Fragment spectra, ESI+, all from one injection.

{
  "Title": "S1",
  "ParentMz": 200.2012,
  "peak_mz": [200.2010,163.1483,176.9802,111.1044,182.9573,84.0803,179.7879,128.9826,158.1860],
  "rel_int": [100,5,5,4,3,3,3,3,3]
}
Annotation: Best ion formula, uncertain: C12H26NO+. Retention time: 9.1 min.

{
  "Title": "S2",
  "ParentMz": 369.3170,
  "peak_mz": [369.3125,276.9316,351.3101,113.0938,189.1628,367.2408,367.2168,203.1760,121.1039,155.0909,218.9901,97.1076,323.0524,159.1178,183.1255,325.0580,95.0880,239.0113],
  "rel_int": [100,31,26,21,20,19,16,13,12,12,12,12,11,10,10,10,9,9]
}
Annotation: By mass alone: 159.1178 C12H15+. No confident formula. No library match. Retention time: 8.9 min.

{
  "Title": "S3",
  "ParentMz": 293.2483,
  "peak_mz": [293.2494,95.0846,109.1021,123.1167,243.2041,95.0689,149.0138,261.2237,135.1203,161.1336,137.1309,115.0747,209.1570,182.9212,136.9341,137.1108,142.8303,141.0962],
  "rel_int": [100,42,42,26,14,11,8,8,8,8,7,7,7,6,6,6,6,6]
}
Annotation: Ion formula C19H33O2+; adduct and structure open. Retention time: 9.4 min.

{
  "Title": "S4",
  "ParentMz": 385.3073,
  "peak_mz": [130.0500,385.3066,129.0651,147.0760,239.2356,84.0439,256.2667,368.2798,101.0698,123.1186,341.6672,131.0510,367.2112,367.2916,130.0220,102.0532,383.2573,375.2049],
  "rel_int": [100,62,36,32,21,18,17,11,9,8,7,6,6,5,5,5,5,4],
  "label": ["C5H8NO3+","C21H41N2O4+ (precursor)","","C5H11N2O3+","","C4H6NO+","","C21H38NO4+","","","","","","","","","",""]
}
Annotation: Tentatively Gln-C16:0, CCCCCCCCCCCCCCCC(=O)NC(CCC(N)=O)C(=O)O or a related isomer (C21H40N2O4, [M+H]+). A better scan would help confirm this. Retention time: 8.7 min.
Possible structures for C21H40N2O4 [M+H]+ (probability): 39% Gln-C16:0, CCCCCCCCCCCCCCCC(=O)NC(CCC(N)=O)C(=O)O; 3% CCCCC(C(=O)NC(CCC(N)=O)C(=O)O)C(C)(CCCC)CCCC; 58% something else

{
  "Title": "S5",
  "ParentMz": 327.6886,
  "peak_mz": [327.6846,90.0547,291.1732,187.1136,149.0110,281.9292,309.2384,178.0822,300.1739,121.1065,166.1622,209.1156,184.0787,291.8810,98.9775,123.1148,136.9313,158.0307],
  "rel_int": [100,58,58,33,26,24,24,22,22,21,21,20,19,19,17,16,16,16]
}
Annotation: By mass alone: 90.0547 C3H8NO2+. No confident formula. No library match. Retention time: 9.1 min.

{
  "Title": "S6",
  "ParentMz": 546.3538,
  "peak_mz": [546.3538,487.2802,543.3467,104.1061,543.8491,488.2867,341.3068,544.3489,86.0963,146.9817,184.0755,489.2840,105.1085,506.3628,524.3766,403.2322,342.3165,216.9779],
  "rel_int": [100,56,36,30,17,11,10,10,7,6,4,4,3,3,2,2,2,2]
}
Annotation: Probably LPC 18:0, C26H54NO7P, as [M+Na]+. Retention time: 9.1 min.

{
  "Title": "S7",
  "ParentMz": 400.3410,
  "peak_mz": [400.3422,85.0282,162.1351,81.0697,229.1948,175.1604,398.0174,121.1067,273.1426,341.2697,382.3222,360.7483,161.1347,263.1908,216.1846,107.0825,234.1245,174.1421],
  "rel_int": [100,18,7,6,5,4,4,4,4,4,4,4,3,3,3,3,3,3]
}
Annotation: Best ion formula, uncertain: C23H46NO4+. A better scan would help confirm this. Retention time: 8.7 min.

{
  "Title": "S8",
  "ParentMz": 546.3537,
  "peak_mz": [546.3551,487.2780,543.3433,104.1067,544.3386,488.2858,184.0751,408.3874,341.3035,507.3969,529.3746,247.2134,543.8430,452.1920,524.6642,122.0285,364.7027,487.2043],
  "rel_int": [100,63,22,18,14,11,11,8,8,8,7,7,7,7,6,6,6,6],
  "label": ["C26H54NNaO7P+ (precursor)","C23H45NaO7P+","","C5H14NO+","","","C12H10NO+","","","","","","","","","","",""]
}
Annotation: Tentatively the lipid LPC 18:0 (C26H54NO7P, [M+Na]+). Retention time: 9.1 min.

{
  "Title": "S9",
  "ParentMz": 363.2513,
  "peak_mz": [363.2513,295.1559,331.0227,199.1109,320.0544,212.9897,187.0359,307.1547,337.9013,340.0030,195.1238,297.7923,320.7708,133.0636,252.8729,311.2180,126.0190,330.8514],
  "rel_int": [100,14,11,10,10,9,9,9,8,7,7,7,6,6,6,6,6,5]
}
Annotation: Best ion formula, uncertain: C20H36NaO4+. Another ion of the same compound would help confirm this. Retention time: 9.5 min.

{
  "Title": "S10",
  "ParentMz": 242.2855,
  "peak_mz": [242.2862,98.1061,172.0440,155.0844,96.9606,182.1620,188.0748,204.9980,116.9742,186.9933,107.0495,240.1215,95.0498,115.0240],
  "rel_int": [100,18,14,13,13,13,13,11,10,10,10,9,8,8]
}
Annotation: Best ion formula, uncertain: C16H36N+. A better scan would help confirm this. Some main peaks are unassigned, so the spectrum may be mixed. Retention time: 9.0 min.

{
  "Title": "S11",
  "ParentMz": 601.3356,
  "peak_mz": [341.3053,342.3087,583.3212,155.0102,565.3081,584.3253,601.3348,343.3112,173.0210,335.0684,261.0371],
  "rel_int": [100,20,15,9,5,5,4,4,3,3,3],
  "label": ["C21H41O3+","","","C3H8O5P+","","","C27H54O12P+ (precursor)","","","",""]
}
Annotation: Best ion formula, uncertain: C27H54O12P+. Another ion of the same compound would help confirm this. Retention time: 8.9 min.

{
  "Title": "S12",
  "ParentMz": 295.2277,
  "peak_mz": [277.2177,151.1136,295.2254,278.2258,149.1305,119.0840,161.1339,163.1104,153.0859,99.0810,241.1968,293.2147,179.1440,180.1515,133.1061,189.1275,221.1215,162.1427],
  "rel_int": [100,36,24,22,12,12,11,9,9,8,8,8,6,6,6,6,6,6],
  "label": ["C18H29O2+","","C18H31O3+ (precursor)","C18H30O2+•","","","","","","C6H11O+","C18H25+","","C12H19O+","","","","",""]
}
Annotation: Ion formula C18H31O3+; adduct and structure open. Retention time: 8.5 min.

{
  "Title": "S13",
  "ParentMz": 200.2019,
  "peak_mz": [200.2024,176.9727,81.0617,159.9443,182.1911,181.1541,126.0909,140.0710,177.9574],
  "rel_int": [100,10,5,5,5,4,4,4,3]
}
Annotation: Best ion formula, uncertain: C12H26NO+. A better scan would help confirm this. Retention time: 9.2 min.

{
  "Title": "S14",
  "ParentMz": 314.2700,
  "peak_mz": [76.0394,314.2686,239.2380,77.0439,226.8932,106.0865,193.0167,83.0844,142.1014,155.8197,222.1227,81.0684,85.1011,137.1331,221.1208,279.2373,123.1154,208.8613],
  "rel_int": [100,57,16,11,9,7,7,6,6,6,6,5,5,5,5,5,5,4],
  "label": ["C2H6NO2+","C18H36NO3+ (precursor)","C16H31O+","","","C4H12NO2+","","","","","","","C6H13+","C10H17+","","","",""]
}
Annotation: Tentatively N-palmitoylglycine, CCCCCCCCCCCCCCCC(=O)NCC(=O)O or a related isomer (C18H35NO3, [M+H]+). Retention time: 9.5 min.
Possible structures for C18H35NO3 [M+H]+ (probability): 56% N-palmitoylglycine, CCCCCCCCCCCCCCCC(=O)NCC(=O)O; 44% something else

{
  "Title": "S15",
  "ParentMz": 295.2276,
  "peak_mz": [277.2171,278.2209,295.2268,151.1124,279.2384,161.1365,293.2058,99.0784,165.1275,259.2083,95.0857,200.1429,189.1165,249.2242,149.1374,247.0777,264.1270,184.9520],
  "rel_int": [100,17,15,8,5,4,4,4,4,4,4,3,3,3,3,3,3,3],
  "label": ["C18H29O2+","","C18H31O3+ (precursor)","C10H15O+","","","","","C11H17O+","","","","","","","","",""]
}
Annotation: Ion C18H31O3+, likely [M+H]+ of C18H30O3; structure open. Retention time: 8.6 min.

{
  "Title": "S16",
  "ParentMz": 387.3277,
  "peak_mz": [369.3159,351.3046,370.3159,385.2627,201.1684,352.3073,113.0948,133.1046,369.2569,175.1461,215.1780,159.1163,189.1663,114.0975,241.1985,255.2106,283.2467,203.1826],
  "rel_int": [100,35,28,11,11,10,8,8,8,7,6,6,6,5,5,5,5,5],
  "label": ["C26H41O+","C26H39+","","","","","","","","","","C12H15+","","","","C19H27+","",""]
}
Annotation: Ion C26H43O2+, likely [M+H]+ of C26H42O2; structure open. Retention time: 8.9 min.
Possible structures for C26H42O2 [M+H]+ (probability): 21% CC(=O)CCCC(C)C1CCC2C3CC=C4CC(O)CCC4(C)C3CCC12C; 16% CCC(=O)CCC(C)C1CCC2C3CC=C4CC(O)CCC4(C)C3CCC12C; 10% CC(CCC1(O)CC1)C1CCC2C3CC=C4CC(O)CCC4(C)C3CCC12C; 6% CC(C)CCCC(C)C1CCC2C(=CC=C3CC(O)CCC3=O)CCCC21C; 47% something else

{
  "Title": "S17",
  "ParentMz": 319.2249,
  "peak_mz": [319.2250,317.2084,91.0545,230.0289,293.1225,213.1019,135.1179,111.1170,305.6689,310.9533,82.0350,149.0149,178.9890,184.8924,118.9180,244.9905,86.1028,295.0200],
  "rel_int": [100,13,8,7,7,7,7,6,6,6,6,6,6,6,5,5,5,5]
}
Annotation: Ion formula C18H32NaO3+; adduct and structure open. Another ion of the same compound would help confirm this. Retention time: 8.8 min.

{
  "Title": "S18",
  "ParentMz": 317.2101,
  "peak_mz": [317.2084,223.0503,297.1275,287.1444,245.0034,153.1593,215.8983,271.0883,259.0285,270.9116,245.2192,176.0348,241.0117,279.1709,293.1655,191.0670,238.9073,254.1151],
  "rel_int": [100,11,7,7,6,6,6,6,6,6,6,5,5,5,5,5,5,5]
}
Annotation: Ion formula C18H30NaO3+; adduct and structure open. Another ion of the same compound would help confirm this. Retention time: 8.6 min.

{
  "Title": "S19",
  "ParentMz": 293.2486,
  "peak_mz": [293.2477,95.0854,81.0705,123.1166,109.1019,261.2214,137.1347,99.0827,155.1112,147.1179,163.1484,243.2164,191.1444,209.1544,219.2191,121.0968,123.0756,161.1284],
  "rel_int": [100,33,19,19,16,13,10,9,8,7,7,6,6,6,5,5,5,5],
  "label": ["C19H33O2+ (precursor)","C7H11+","C6H9+","C9H15+","C8H13+","C18H29O+","","","","C11H15+","C12H19+","","C13H19O+","C13H21O2+","","","",""]
}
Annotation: Ion C19H33O2+, likely [M+H]+ of C19H32O2; structure open. Retention time: 9.5 min.

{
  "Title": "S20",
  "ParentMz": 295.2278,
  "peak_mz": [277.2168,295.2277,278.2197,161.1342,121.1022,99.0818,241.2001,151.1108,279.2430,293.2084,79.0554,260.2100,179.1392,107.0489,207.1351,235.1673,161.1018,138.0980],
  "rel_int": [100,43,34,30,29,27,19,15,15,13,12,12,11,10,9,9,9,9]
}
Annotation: Ion formula C18H31O3+; adduct and structure open. Retention time: 8.5 min.

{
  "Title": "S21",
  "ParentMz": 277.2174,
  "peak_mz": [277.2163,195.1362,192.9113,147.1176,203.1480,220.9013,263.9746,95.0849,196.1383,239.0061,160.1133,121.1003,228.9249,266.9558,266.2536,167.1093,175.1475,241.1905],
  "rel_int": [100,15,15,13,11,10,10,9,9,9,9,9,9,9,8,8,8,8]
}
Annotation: Best ion formula, uncertain: C18H29O2+. Retention time: 9.3 min.

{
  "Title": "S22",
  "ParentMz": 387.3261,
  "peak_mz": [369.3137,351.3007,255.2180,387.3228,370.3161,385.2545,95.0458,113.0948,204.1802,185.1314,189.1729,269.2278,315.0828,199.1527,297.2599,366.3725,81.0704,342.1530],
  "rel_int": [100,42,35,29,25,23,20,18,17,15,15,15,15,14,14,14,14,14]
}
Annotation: Best ion formula, uncertain: C26H43O2+. A better scan would help confirm this. Some main peaks are unassigned, so the spectrum may be mixed. Retention time: 8.9 min.

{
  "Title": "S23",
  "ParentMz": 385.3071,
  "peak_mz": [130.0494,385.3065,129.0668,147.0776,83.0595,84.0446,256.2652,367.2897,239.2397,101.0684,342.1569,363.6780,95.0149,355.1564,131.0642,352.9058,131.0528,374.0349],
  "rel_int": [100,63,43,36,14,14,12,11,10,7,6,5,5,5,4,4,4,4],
  "label": ["C5H8NO3+","C21H41N2O4+ (precursor)","C5H9N2O2+","C5H11N2O3+","","C4H6NO+","C16H34NO+","","","","","","","","","","",""]
}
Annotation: Tentatively Gln-C16:0, CCCCCCCCCCCCCCCC(=O)NC(CCC(N)=O)C(=O)O or a related isomer (C21H40N2O4, [M+H]+). A better scan would help confirm this. Retention time: 8.7 min.
Possible structures for C21H40N2O4 [M+H]+ (probability): 39% Gln-C16:0, CCCCCCCCCCCCCCCC(=O)NC(CCC(N)=O)C(=O)O; 3% CCCCC(C(=O)NC(CCC(N)=O)C(=O)O)C(C)(CCCC)CCCC; 58% something else

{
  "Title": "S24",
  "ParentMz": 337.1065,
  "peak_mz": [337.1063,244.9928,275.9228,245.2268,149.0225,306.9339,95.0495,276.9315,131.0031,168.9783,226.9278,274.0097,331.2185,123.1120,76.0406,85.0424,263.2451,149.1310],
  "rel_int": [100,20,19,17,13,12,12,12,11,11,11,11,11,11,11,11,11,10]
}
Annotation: Best ion formula, uncertain: C18H18NaO5+. This spectrum alone may not be enough to confirm it. Some main peaks are unassigned, so the spectrum may be mixed. Retention time: 9.1 min.

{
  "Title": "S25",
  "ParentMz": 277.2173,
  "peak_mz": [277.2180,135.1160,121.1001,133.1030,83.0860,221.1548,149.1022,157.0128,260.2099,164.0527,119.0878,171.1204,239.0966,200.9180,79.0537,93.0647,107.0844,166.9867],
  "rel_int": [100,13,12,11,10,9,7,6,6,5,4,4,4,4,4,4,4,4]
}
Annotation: Best ion formula, uncertain: C18H29O2+. Retention time: 9.3 min.

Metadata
Sample origin: Mus musculus
Instrument: maXis
Preparation in this study: Tissue and biofluid extracts analysed by LC-MS/MS on a Bruker maXis qTOF; dilution series and pooled mixes included as quality controls.
Material: liver
Treatment: saline, Streptococcus
Study: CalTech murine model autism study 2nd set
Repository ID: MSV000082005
